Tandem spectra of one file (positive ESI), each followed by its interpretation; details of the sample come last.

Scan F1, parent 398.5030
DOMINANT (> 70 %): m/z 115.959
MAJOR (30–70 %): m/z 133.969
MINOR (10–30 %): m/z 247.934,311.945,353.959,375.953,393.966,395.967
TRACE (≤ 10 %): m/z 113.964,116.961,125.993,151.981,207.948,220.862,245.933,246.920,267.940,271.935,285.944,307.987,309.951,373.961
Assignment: Reads as inorganic or metal-containing ion. This scan alone may not settle the call. (p = 0.78). Retention 5.1 min.

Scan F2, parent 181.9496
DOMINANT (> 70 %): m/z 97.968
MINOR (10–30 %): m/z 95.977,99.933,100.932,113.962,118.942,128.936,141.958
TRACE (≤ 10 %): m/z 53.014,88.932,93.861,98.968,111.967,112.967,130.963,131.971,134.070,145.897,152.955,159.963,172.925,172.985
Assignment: Reads as inorganic or metal-containing ion. (p = 0.80). Retention 4.9 min.

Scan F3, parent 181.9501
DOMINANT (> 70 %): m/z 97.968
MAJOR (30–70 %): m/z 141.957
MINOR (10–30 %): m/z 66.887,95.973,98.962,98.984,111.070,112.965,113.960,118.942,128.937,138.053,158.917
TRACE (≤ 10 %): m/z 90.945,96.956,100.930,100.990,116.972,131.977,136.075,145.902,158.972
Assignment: Reads as inorganic or metal-containing ion. This scan alone may not settle the call. (p = 0.78). Retention 4.8 min.

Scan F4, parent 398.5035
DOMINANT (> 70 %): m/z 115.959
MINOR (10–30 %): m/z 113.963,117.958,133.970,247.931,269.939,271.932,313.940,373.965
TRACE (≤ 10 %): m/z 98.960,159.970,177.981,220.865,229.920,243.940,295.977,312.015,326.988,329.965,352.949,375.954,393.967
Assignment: Reads as inorganic or metal-containing ion. This scan alone may not settle the call. (p = 0.78). Retention 0.9 min.

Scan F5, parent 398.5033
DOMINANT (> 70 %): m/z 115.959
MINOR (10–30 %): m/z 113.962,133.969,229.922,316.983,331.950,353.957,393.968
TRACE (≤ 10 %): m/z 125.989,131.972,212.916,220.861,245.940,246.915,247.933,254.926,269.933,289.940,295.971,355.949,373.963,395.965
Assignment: Reads as inorganic or metal-containing ion. (p = 0.80). Retention 5.0 min.

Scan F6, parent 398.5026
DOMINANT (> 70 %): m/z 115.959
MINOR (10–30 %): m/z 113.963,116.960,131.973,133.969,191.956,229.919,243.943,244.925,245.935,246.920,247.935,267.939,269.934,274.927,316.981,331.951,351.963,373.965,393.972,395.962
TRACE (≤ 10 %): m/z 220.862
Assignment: Reads as inorganic or metal-containing ion. (p = 0.80). Retention 0.9 min.

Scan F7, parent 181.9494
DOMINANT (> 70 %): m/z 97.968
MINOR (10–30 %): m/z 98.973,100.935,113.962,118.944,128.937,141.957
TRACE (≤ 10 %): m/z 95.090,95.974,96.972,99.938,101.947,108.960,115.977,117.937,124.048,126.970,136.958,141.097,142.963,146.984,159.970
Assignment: Reads as inorganic or metal-containing ion. (p = 0.80). Retention 9.0 min.

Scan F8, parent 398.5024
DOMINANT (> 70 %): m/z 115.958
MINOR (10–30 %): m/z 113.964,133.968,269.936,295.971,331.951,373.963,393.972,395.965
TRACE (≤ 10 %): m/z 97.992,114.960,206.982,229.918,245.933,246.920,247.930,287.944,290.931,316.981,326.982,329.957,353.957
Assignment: Reads as inorganic or metal-containing ion. (p = 0.80). Retention 5.2 min.

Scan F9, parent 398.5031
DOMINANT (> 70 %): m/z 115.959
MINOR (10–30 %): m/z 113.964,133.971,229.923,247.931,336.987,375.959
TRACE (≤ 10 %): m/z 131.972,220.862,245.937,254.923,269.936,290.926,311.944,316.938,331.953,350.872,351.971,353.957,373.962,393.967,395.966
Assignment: Reads as inorganic or metal-containing ion. (p = 0.80). Retention 8.9 min.

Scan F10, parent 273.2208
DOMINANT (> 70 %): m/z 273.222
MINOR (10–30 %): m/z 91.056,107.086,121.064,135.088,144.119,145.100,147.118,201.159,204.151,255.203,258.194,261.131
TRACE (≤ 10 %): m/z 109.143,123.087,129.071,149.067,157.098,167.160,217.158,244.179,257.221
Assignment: Best ion formula, uncertain: C19H29O+. Retention 10.7 min.

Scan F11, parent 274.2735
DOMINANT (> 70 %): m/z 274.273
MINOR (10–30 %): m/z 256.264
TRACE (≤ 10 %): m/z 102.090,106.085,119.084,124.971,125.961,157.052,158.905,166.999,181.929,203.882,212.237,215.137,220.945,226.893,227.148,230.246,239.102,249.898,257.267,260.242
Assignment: Ion formula C16H36NO2+; adduct and structure open. Retention 2.0 min.

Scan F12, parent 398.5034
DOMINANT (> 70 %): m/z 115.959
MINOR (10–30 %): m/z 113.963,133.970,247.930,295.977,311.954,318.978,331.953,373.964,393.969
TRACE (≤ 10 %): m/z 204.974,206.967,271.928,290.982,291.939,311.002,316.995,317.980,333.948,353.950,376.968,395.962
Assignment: Reads as inorganic or metal-containing ion. This scan alone may not settle the call. (p = 0.78). Retention 9.1 min.

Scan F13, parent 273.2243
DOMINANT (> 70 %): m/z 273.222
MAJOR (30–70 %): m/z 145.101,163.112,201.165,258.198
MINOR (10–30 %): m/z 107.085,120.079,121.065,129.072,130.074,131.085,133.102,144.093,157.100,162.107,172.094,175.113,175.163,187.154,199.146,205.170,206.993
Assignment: No annotation. Retention 2.7 min.

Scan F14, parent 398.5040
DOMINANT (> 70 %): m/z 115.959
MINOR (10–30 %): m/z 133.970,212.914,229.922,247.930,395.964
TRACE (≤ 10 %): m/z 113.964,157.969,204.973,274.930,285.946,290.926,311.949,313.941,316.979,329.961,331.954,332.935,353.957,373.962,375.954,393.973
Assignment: Reads as inorganic or metal-containing ion. (p = 0.80). Retention 9.1 min.

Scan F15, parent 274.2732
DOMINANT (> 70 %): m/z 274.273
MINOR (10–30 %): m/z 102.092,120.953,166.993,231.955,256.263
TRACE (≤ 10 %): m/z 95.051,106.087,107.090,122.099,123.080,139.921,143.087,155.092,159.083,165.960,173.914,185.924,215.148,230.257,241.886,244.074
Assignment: Ion formula C16H36NO2+; adduct and structure open. Retention 10.0 min.

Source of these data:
Instrument: maXis
Run type: blank
Method: organic extract, maXis
Title: Human dataset
MassIVE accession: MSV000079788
